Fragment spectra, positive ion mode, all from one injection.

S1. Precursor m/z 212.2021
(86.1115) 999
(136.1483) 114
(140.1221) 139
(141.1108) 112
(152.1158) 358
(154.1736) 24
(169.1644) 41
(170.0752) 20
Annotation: Best ion formula, uncertain: C13H26NO+. Much of the strong signal is not assigned to this ion. Observed at 33.9 min.

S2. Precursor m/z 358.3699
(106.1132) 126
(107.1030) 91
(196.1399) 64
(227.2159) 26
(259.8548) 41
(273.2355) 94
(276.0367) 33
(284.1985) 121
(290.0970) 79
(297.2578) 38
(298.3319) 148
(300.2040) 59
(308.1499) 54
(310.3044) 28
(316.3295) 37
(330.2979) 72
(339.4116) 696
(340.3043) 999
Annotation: Best ion formula, uncertain: C22H48NO2+. A better scan would help confirm this. Observed at 34.0 min.

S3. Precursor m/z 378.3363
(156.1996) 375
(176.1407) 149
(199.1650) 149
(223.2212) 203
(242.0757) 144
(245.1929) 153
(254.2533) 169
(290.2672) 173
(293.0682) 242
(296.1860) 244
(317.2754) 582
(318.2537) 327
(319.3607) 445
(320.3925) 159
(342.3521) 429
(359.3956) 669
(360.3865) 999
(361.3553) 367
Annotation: Best ion formula, uncertain: C22H45NNaO2+. This ion alone may not settle the call. Much of the strong signal is not assigned to this ion. Observed at 34.0 min.

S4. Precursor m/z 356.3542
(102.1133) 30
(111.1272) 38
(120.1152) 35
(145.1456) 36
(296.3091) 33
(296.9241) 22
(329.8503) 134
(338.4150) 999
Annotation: Best ion formula, uncertain: C22H46NO2+. Much of the strong signal is not assigned to this ion. Observed at 33.9 min.

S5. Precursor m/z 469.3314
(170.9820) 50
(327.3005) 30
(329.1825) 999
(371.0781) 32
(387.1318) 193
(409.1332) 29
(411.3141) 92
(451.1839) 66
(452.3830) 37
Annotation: Best ion formula, uncertain: C28H46NaO4+. A better scan would help confirm this. Much of the strong signal is not assigned to this ion. Observed at 34.0 min.

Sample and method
Source: Homo sapiens
Acquired on: LTQ Orbitrap Velos
Preparation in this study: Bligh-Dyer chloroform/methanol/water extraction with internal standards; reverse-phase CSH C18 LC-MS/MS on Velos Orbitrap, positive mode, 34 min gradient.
Time: 48 h
Treatment: viral protein NSP8 plasmid
Material: cells
Strain: HEK293T
Dataset: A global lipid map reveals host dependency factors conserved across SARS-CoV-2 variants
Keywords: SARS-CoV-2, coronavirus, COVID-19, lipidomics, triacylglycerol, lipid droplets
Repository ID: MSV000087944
